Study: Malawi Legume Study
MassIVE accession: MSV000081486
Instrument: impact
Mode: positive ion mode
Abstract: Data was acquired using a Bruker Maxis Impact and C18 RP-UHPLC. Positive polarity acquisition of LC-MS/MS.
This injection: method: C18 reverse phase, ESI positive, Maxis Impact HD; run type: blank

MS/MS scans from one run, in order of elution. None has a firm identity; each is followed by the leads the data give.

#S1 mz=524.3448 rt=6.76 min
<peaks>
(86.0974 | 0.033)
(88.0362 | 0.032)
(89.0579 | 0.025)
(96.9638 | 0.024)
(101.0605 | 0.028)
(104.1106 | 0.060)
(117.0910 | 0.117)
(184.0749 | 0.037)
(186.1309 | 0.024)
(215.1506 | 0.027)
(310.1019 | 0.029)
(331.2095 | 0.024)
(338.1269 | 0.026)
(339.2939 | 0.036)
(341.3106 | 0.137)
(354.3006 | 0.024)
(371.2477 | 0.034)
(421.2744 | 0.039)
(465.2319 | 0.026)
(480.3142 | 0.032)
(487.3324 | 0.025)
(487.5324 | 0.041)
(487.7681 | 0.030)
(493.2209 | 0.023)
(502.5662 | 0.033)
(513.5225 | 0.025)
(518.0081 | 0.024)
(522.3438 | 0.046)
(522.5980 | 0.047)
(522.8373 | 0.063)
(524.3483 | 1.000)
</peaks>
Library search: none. No confident formula. Small ions: 101.0605 C5H9O2+, 86.0974 C5H12N+.

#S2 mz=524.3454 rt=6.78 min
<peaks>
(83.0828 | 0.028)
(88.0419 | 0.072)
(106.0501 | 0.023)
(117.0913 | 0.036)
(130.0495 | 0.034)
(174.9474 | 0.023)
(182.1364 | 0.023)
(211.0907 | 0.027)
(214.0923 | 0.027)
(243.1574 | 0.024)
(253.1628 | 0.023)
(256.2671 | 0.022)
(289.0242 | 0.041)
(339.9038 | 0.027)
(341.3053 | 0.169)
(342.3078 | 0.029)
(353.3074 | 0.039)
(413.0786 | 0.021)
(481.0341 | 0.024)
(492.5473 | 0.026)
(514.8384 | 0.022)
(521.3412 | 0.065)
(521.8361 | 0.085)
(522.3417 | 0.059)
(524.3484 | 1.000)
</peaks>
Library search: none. No confident formula. Small ions: 130.0495 C5H8NO3+, 106.0501 C3H8NO3+.

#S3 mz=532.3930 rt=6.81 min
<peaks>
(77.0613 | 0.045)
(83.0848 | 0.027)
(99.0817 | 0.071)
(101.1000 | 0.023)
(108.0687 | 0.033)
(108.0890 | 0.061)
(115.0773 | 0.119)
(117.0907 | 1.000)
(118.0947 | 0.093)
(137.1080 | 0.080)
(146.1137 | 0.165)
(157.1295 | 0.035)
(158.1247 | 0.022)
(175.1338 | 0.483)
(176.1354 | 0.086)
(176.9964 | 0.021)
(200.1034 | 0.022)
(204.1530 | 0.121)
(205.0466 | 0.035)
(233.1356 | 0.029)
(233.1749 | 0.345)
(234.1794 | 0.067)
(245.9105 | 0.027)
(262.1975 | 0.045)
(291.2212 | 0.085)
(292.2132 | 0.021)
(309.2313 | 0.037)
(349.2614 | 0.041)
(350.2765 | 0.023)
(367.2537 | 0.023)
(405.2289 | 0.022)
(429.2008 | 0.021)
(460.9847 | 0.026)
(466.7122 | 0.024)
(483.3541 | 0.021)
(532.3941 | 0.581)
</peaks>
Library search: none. No confident formula. Small ions: 137.1080 C8H13N2+, 99.0817 C6H11O+.

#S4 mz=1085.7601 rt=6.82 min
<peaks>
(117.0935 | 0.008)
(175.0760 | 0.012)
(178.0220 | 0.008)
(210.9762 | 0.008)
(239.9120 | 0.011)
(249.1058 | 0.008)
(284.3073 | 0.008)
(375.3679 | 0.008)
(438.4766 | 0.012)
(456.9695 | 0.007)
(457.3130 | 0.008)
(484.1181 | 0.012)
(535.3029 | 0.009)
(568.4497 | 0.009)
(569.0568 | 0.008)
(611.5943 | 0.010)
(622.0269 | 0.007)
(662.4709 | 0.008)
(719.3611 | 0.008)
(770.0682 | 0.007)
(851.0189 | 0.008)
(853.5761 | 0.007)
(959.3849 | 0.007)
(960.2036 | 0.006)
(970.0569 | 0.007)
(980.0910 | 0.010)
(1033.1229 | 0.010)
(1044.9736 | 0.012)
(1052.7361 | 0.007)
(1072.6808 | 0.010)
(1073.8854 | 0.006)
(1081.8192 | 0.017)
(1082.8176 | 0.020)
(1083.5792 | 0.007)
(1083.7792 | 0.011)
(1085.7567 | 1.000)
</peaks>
Ion formula probably C54H110NaO19+. Another ion of the same compound would help confirm this.

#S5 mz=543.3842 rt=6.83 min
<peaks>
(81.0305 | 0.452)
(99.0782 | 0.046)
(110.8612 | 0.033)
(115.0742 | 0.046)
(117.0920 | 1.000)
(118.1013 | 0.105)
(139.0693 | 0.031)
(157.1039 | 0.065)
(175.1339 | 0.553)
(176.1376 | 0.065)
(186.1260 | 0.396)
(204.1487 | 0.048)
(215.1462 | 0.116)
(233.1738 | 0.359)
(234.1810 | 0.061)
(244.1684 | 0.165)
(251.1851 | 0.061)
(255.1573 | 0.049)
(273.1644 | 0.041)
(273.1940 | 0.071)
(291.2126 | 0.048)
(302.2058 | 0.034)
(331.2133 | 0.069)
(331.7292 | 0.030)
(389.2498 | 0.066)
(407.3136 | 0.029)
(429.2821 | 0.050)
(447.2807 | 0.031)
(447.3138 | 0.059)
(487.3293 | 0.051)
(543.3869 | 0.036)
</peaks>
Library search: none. Ranked ion formulas (unconfirmed): C29H55N2O5S+ (score 0.09, explains 89%). Small ions: 117.0920 C6H13O2+.

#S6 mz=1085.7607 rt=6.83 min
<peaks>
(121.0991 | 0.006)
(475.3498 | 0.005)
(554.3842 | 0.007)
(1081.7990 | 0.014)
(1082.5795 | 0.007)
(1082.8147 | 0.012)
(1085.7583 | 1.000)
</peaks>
Ion formula probably C54H110NaO19+. Another ion of the same compound would help confirm this.

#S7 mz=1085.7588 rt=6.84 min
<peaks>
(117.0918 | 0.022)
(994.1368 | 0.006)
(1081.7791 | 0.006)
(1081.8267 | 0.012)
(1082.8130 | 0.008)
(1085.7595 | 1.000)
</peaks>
Ion formula C54H110NaO19+; adduct and structure open. Another ion of the same compound would help confirm this.

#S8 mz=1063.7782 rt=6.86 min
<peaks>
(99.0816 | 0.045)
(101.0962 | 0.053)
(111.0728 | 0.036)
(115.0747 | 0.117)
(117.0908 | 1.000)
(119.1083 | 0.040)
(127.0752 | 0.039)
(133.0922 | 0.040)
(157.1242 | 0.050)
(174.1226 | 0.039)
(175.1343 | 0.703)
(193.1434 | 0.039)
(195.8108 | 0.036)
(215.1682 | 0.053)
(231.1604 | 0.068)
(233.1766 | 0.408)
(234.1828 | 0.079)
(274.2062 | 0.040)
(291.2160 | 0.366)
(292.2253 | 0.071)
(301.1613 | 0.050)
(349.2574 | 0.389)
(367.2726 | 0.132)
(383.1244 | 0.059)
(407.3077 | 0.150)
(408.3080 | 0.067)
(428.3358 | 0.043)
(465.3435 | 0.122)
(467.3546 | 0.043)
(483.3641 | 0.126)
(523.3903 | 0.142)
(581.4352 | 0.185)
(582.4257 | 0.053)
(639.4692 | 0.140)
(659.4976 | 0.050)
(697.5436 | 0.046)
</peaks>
C54H111O19+; most likely C54H110O19 as [M+H]+. No structure assigned. Class: Organooxygen compounds.
Chance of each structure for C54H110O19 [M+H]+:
  CC(O)COC(C)COC(C)COC(C)COC(C)COC(C)COC(C)COC(C)COC(C)COC(C)COC(C)COC(C)COC(C)COC(C)COC(C)COC(C)COC(C)COC(C)CO 0.24
  not listed 0.76
Assigned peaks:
  99.0816 = C6H11O+
  101.0962 = C6H13O+
  115.0747 = C6H11O2+
  117.0908 = C6H13O2+
  175.1343 = C9H19O3+
  231.1604 = C12H23O4+
  233.1766 = C12H25O4+
  291.2160 = C15H31O5+
  301.1613 = C22H21O+
  349.2574 = C18H37O6+
  465.3435 = C24H49O8+
  483.3641 = C35H47O+
  639.4692 = C33H67O11+
  697.5436 = C37H77O11+

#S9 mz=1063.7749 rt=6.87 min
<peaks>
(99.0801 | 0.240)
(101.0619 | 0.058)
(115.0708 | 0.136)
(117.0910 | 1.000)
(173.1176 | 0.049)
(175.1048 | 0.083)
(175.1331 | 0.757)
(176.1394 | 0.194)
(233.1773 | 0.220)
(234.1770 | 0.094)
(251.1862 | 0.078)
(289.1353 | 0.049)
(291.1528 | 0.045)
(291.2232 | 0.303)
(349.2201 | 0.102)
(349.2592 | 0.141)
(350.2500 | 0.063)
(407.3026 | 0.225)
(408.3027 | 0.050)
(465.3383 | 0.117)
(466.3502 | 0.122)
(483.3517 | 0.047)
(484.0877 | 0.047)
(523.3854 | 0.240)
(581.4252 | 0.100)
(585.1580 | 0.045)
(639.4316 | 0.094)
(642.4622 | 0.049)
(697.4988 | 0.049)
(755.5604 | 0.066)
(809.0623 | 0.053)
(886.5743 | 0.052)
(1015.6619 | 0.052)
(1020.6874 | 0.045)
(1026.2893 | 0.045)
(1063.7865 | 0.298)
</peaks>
C54H111O19+; most likely C54H110O19 as [M+H]+. No structure assigned. Class: Organooxygen compounds.
Chance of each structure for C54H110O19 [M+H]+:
  CC(O)COC(C)COC(C)COC(C)COC(C)COC(C)COC(C)COC(C)COC(C)COC(C)COC(C)COC(C)COC(C)COC(C)COC(C)COC(C)COC(C)COC(C)CO 0.24
  not listed 0.76
Assigned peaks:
  99.0801 = C6H11O+
  117.0910 = C6H13O2+
  173.1176 = C9H17O3+
  175.1331 = C9H19O3+
  251.1862 = C12H27O5+
  349.2201 = C17H33O7+
  349.2592 = C18H37O6+
  407.3026 = C21H43O7+
  465.3383 = C31H45O3+
  483.3517 = C24H51O9+

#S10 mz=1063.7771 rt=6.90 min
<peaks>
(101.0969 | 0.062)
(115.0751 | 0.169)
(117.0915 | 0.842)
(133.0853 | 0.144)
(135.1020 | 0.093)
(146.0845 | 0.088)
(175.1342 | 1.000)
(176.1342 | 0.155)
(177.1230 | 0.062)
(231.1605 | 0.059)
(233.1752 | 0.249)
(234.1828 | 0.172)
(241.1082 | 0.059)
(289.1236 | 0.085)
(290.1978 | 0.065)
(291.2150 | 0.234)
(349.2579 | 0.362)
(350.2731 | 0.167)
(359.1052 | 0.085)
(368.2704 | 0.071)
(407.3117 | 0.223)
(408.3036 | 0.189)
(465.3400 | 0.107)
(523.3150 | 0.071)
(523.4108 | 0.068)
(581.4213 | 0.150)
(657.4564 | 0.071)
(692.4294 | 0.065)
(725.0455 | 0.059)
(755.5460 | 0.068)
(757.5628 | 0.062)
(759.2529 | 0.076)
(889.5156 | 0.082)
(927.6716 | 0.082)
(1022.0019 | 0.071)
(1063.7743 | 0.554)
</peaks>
C54H111O19+; most likely C54H110O19 as [M+H]+. No structure assigned. Class: Organooxygen compounds. This scan alone may not settle the call.
Chance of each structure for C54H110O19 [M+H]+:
  CC(O)COC(C)COC(C)COC(C)COC(C)COC(C)COC(C)COC(C)COC(C)COC(C)COC(C)COC(C)COC(C)COC(C)COC(C)COC(C)COC(C)COC(C)CO 0.19
  not listed 0.81
Assigned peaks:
  101.0969 = C6H13O+
  115.0751 = C6H11O2+
  117.0915 = C6H13O2+
  133.0853 = C6H13O3+
  135.1020 = C6H15O3+
  175.1342 = C9H19O3+
  231.1605 = C12H23O4+
  233.1752 = C12H25O4+
  241.1082 = C12H17O5+
  289.1236 = C20H17O2+
  291.2150 = C15H31O5+
  349.2579 = C18H37O6+
  755.5460 = C39H79O13+
  757.5628 = C39H81O13+
  1063.7743 = precursor

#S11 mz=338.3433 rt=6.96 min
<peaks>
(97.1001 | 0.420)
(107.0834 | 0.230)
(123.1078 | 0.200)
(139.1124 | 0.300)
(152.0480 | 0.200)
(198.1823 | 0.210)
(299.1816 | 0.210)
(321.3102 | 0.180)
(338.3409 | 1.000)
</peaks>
Ion formula probably C22H44NO+.

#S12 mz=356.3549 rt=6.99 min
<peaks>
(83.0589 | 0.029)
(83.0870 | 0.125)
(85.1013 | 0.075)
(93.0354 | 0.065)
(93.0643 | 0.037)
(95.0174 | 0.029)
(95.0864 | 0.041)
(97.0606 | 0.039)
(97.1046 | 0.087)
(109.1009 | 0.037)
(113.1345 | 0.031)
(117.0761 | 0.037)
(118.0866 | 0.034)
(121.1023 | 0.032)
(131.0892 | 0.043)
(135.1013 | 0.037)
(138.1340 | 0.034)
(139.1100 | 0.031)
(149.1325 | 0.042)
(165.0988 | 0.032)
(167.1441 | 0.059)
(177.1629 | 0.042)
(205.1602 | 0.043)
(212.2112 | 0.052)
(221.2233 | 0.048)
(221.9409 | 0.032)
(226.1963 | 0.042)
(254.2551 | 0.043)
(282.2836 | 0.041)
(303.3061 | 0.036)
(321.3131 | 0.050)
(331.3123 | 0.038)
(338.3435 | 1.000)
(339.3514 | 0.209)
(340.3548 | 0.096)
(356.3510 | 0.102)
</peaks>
Ion formula probably C22H46NO2+.
Assigned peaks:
  85.1013 = C6H13+
  95.0864 = C7H11+
  149.1325 = C11H17+
  167.1441 = C11H19O+ (C11H27NO lost)
  177.1629 = C13H21+ (C9H25NO2 lost)
  321.3131 = C22H41O+ (H2O + NH3 lost)
  338.3435 = C22H44NO+ (H2O lost)
  356.3510 = precursor

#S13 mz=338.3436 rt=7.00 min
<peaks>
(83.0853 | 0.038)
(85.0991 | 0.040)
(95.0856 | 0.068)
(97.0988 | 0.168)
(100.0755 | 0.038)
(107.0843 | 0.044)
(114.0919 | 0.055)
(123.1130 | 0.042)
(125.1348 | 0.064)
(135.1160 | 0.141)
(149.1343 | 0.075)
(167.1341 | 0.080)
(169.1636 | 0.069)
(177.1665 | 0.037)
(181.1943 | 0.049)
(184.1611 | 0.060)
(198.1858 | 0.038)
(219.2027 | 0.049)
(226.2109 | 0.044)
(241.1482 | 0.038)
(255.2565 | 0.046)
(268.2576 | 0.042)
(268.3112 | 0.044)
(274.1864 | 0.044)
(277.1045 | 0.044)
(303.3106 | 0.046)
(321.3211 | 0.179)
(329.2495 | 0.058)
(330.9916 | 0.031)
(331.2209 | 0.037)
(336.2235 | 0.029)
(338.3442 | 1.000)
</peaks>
Ion formula probably C22H44NO+.

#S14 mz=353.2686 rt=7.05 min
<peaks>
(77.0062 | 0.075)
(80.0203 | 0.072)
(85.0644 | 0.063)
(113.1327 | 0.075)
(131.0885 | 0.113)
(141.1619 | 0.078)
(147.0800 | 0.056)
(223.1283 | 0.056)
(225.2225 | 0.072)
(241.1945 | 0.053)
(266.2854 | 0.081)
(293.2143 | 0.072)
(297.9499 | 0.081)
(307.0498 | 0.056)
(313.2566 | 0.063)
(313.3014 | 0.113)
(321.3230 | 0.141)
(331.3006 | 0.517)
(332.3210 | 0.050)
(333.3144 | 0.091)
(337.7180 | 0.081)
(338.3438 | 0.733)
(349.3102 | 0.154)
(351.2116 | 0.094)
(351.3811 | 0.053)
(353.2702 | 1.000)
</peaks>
Ion formula probably C21H37O4+. This scan alone may not settle the call. Much of the strong signal is not assigned to this ion.

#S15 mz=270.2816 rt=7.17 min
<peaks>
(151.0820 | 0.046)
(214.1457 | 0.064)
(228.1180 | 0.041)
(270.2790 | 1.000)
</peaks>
Ion formula probably C17H36NO+. This scan alone may not settle the call.

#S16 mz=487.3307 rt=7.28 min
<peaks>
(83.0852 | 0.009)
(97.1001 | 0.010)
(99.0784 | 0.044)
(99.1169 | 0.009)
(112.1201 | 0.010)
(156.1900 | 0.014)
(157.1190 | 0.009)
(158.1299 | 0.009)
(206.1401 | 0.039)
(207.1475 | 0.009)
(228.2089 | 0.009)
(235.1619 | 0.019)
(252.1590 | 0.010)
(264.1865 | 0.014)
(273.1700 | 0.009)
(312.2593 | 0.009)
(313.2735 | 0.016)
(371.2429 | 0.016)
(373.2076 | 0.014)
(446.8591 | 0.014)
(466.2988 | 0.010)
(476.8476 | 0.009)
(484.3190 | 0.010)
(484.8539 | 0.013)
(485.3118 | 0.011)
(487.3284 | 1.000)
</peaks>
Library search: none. No confident formula. Small ions: 99.1169 C7H15+, 97.1001 C7H13+, 83.0852 C6H11+.
